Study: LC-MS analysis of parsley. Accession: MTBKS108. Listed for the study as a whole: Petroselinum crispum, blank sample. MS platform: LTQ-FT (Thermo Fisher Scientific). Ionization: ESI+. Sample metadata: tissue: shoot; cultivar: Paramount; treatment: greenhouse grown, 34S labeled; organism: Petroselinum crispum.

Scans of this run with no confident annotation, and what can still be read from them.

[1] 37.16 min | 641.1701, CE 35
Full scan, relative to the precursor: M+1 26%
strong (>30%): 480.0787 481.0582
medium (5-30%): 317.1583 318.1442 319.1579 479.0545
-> The ion is C28H33O17+. A better scan would help confirm this.

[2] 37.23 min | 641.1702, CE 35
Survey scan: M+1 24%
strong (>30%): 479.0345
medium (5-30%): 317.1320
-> The ion is C28H33O17+. A better scan would help confirm this.

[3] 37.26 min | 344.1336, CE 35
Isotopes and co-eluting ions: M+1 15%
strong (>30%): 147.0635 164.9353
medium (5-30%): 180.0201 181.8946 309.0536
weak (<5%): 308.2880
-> The ion is C15H22NO8+. A better scan would help confirm this. Much of the strong signal is not assigned to this ion.

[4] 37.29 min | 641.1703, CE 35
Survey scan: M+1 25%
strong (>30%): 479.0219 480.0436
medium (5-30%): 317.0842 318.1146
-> The ion is C28H33O17+. A better scan would help confirm this. Much of the strong signal is not assigned to this ion.

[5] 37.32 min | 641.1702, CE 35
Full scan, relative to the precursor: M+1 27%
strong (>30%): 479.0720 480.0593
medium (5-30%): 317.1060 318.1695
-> Tentative composition C28H33O17+. A better scan would help confirm this. Much of the strong signal is not assigned to this ion.

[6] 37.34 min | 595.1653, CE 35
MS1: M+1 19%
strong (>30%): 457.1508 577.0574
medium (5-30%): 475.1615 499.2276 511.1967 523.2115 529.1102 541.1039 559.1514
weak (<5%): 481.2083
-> Tentative composition C27H31O15+. Much of the strong signal is not assigned to this ion.

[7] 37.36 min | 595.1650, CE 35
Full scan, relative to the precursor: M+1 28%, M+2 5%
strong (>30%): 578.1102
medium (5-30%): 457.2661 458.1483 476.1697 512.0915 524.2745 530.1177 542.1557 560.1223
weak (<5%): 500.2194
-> Tentative composition C27H31O15+. A better scan would help confirm this. Much of the strong signal is not assigned to this ion.

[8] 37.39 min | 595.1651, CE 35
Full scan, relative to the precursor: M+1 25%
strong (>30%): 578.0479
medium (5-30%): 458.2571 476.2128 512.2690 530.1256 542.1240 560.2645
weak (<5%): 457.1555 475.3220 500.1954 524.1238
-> Tentative composition C27H31O15+. Much of the strong signal is not assigned to this ion.
